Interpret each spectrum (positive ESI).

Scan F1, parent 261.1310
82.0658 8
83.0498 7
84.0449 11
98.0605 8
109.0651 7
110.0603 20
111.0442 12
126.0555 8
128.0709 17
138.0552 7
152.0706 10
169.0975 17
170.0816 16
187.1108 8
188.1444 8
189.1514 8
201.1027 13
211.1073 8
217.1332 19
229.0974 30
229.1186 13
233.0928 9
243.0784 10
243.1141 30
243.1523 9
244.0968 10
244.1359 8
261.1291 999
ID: By mass alone: 169.0975 C8H13N2O2+, 138.0552 C7H8NO2+, 128.0709 C6H10NO2+, 126.0555 C6H8NO2+, 110.0603 C6H8NO+, 109.0651 C7H9O+, 98.0605 C5H8NO+, 84.0449 C4H6NO+, 83.0498 C5H7O+, 82.0658 C5H8N+. Commonly read as 84.0449 (glutamate or glutamine fragment), though other structures fit. Formula: undetermined. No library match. Elutes at 0.7 min.

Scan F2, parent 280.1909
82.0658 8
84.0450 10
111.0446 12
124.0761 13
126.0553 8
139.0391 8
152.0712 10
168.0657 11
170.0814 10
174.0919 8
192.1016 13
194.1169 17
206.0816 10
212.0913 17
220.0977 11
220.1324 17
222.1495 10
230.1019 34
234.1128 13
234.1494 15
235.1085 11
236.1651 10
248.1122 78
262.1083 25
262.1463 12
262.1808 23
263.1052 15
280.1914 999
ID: Tentative composition C16H26NO3+. A better scan would help confirm this. Elutes at 0.7 min.

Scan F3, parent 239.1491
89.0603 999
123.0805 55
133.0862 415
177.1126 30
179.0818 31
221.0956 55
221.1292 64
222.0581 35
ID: [M+H]+ of C10H22O6, probably pentaethylene glycol, OCCOCCOCCOCCOCCO. Class: Organooxygen compounds. Confidence 0.81. Elutes at 0.7 min.
Ranked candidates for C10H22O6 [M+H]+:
pentaethylene glycol, OCCOCCOCCOCCOCCO: 0.81
none of these: 0.19
Peak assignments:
89.0603 C4H9O2+ (*CCOCCO)
123.0805 C8H11O+
133.0862 C6H13O3+ (*CCOCCOCCO)

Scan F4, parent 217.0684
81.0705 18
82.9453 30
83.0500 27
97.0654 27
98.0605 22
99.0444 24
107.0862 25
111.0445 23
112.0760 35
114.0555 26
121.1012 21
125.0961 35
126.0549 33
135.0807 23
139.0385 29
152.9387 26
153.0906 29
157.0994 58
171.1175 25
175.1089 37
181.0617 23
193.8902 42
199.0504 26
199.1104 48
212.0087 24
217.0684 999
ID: Composition C7H14NaO6+; not identified further. This ion alone may not settle the call. Elutes at 0.7 min.

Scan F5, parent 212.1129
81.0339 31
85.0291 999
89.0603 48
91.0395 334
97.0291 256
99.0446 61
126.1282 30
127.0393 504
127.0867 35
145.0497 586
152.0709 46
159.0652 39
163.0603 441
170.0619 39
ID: Tentatively Methyl beta-galactoside, COC1OC(CO)C(O)C(O)C1O or a related isomer (C7H14O6, [M+NH4]+). Class: Organooxygen compounds. Confidence 0.51. Elutes at 0.8 min.
Ranked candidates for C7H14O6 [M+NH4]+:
Methyl beta-galactoside, COC1OC(CO)C(O)C(O)C1O: 0.51
1-(5-hydroxy-4-methoxy-1,3-dioxan-2-yl)ethane-1,2-diol, COC1OC(C(O)CO)OCC1O: 0.11
none of these: 0.38
Peak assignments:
85.0291 C4H5O2+
89.0603 C4H9O2+
91.0395 C3H7O3+
97.0291 C5H5O2+
99.0446 C5H7O2+
127.0393 C6H7O3+
145.0497 C6H9O4+
163.0603 C6H11O5+

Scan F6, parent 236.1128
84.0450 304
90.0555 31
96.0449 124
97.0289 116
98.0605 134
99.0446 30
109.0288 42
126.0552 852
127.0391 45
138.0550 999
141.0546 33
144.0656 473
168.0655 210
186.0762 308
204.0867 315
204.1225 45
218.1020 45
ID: [M+H]+ of C9H17NO6; probably Methyl 2-acetamido-2-deoxy-glucopyranoside, COC1OC(CO)C(O)C(O)C1NC(C)=O or a near isomer. Class: Organooxygen compounds. Confidence 0.78. Elutes at 0.8 min.
Peak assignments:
84.0450 C4H6NO+
96.0449 C5H6NO+
97.0289 C5H5O2+
98.0605 C5H8NO+
109.0288 C6H5O2+
126.0552 C6H8NO2+
127.0391 C6H7O3+
138.0550 C7H8NO2+
144.0656 C6H10NO3+
168.0655 C8H10NO3+
186.0762 C8H12NO4+
204.0867 C8H14NO5+

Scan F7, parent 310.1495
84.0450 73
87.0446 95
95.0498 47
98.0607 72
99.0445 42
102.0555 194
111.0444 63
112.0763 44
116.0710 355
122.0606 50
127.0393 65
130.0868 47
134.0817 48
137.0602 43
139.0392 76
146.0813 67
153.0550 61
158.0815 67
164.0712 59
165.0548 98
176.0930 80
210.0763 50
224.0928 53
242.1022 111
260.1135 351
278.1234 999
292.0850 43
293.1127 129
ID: C12H24NO8+; most likely C12H23NO8 as [M+H]+. No structure assigned. Elutes at 0.9 min.

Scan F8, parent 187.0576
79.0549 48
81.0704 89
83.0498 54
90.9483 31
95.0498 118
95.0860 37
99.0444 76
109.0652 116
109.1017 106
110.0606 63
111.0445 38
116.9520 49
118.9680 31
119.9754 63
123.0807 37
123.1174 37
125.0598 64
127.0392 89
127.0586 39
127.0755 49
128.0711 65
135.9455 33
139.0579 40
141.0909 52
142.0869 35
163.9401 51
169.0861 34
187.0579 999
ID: Composition C6H12NaO5+; not identified further. A better scan would help confirm this. Elutes at 0.9 min.

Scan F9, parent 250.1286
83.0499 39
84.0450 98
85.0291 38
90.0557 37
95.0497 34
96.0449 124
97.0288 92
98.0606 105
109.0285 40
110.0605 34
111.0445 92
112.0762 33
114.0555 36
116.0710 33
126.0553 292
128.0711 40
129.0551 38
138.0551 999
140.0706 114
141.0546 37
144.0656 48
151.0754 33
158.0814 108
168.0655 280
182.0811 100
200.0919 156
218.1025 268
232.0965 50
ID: Tentatively COC1OC(CO)C(OC)C(O)C1NC(C)=O or a related isomer (C10H19NO6, [M+H]+). Class: Organooxygen compounds. Confidence 0.50. Elutes at 0.9 min.
Peak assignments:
84.0450 C4H6NO+
96.0449 C5H6NO+
97.0288 C5H5O2+
98.0606 C5H8NO+
109.0285 C6H5O2+
111.0445 C6H7O2+
126.0553 C6H8NO2+
128.0711 C6H10NO2+
138.0551 C7H8NO2+
140.0706 C7H10NO2+
144.0656 C6H10NO3+
158.0814 C7H12NO3+
168.0655 C8H10NO3+
182.0811 C9H12NO3+
200.0919 C9H14NO4+
218.1025 C9H16NO5+

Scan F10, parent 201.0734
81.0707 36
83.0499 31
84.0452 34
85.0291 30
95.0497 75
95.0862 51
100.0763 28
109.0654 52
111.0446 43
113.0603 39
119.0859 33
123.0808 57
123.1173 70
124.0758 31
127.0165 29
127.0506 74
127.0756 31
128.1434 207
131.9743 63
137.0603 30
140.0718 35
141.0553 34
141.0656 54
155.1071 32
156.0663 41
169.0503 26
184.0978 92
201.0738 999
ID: Tentative composition C7H14NaO5+. A better scan would help confirm this. Elutes at 1.0 min.

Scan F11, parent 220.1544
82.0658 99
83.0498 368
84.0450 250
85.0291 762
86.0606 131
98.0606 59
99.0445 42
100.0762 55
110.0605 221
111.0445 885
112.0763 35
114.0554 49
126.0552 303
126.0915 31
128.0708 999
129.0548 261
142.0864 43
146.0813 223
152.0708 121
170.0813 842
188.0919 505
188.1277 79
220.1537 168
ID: C10H22NO4+; most likely C10H21NO4 as [M+H]+. No structure assigned. Elutes at 1.0 min.

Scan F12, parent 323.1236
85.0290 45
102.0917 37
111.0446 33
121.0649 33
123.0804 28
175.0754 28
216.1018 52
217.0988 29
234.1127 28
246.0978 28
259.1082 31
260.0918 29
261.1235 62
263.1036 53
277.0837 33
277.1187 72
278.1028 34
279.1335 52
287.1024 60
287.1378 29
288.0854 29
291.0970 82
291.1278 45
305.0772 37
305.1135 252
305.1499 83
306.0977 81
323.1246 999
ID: C15H19N2O6+; most likely C15H18N2O6 as [M+H]+. No structure assigned. Confidence 0.78. Elutes at 1.0 min.
Peak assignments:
85.0290 C4H5O2+
102.0917 C5H12NO+
111.0446 C6H7O2+
121.0649 C8H9O+
123.0804 C8H11O+
175.0754 C11H11O2+
217.0988 C12H13N2O2+
234.1127 C13H16NO3+
246.0978 C10H16NO6+
259.1082 C14H15N2O3+
261.1235 C14H17N2O3+
263.1036 C13H15N2O4+
277.0837 C13H13N2O5+
277.1187 C14H17N2O4+
278.1028 C14H16NO5+
305.1135 C15H17N2O5+
306.0977 C15H16NO6+
323.1246 precursor

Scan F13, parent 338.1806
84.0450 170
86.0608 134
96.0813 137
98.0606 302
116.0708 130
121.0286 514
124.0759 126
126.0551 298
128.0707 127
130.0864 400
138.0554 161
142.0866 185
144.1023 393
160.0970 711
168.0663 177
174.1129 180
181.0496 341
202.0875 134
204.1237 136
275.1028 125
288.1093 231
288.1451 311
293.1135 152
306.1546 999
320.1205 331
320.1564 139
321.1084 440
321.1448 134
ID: C14H28NO8+; most likely C14H27NO8 as [M+H]+. No structure assigned. Class: Organooxygen compounds. Confidence 0.93. Elutes at 1.0 min.
Peak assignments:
84.0450 C4H6NO+
86.0608 C4H8NO+
96.0813 C6H10N+
98.0606 C5H8NO+
116.0708 C5H10NO2+
121.0286 C7H5O2+
124.0759 C7H10NO+
126.0551 C6H8NO2+
128.0707 C6H10NO2+
130.0864 C6H12NO2+
138.0554 C7H8NO2+
142.0866 C7H12NO2+
144.1023 C7H14NO2+
160.0970 C7H14NO3+
168.0663 C8H10NO3+
174.1129 C8H16NO3+
181.0496 C9H9O4+
204.1237 C9H18NO4+
288.1451 C13H22NO6+

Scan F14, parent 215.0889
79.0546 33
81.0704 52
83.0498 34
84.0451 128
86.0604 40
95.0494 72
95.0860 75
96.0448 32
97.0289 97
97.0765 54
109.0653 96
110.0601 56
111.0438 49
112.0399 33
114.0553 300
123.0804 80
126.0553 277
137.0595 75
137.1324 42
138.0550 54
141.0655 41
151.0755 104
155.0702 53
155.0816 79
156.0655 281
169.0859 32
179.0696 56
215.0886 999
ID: Tentative composition C8H16NaO5+. A better scan would help confirm this. Elutes at 1.1 min.

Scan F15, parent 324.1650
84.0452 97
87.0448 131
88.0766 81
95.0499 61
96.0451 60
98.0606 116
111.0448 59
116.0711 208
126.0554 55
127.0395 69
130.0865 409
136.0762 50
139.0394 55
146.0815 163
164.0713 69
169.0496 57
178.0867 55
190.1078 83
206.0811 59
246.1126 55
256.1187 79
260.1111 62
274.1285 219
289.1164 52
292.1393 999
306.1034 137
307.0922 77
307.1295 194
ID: C13H26NO8+; most likely C13H25NO8 as [M+H]+. No structure assigned. Elutes at 1.1 min.

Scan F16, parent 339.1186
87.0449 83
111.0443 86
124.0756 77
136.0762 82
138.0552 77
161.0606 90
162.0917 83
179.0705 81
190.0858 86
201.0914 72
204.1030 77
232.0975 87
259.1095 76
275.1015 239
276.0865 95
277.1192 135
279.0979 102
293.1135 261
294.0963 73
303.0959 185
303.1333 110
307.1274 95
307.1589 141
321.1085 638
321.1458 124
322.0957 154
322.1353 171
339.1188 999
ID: C15H19N2O7+; most likely C15H18N2O7 as [M+H]+. No structure assigned. Confidence 0.82. Elutes at 1.1 min.
Peak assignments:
87.0449 C4H7O2+
111.0443 C6H7O2+
124.0756 C7H10NO+
136.0762 C8H10NO+
138.0552 C7H8NO2+
161.0606 C10H9O2+
162.0917 C10H12NO+
179.0705 C10H11O3+
201.0914 C13H13O2+
204.1030 C12H14NO2+
232.0975 C13H14NO3+
259.1095 C14H15N2O3+
275.1015 C11H17NO7+•
277.1192 C14H17N2O4+
279.0979 C13H15N2O5+
293.1135 C14H17N2O5+
321.1085 C15H17N2O6+
339.1188 precursor

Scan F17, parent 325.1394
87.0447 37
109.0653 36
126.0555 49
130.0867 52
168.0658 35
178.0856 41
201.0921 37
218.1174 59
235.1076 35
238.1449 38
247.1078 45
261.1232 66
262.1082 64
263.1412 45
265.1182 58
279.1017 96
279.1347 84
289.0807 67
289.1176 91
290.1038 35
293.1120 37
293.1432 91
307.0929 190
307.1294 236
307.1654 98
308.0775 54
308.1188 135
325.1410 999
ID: Composition C15H21N2O6+; not identified further. This ion alone may not settle the call. Elutes at 1.1 min.

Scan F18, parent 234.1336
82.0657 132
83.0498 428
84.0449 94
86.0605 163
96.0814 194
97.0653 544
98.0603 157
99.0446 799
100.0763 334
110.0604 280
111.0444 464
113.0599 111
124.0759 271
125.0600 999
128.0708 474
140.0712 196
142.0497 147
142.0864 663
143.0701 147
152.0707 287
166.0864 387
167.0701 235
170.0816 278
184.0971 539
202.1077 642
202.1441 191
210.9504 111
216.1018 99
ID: Tentatively N-(4-hydroxy-2,5-dimethoxy-6-methyloxan-3-yl)acetamide, COC1OC(C)C(OC)C(O)C1NC(C)=O or a related isomer (C10H19NO5, [M+H]+). Class: Organooxygen compounds. Confidence 0.51. Elutes at 1.2 min.
Peak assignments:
82.0657 C5H8N+
83.0498 C5H7O+
84.0449 C4H6NO+
86.0605 C4H8NO+
96.0814 C6H10N+
97.0653 C6H9O+
98.0603 C5H8NO+
99.0446 C5H7O2+
100.0763 C5H10NO+
110.0604 C6H8NO+
111.0444 C6H7O2+
113.0599 C6H9O2+
124.0759 C7H10NO+
125.0600 C7H9O2+
128.0708 C6H10NO2+
140.0712 C7H10NO2+
142.0864 C7H12NO2+
143.0701 C7H11O3+
152.0707 C8H10NO2+
166.0864 C9H12NO2+
167.0701 C9H11O3+
170.0816 C8H12NO3+
184.0971 C9H14NO3+
202.1077 C9H16NO4+

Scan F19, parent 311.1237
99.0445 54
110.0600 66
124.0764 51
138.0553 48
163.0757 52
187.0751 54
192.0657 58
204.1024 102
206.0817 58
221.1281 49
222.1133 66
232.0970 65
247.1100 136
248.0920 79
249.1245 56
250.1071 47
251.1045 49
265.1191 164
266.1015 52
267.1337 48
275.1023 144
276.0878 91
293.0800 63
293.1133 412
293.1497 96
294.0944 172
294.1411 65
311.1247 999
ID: C14H19N2O6+; most likely C14H18N2O6 as [M+H]+. No structure assigned. Elutes at 1.3 min.

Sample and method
Source given for the study: environmental samples
Acquired on: Q Exactive
Sample: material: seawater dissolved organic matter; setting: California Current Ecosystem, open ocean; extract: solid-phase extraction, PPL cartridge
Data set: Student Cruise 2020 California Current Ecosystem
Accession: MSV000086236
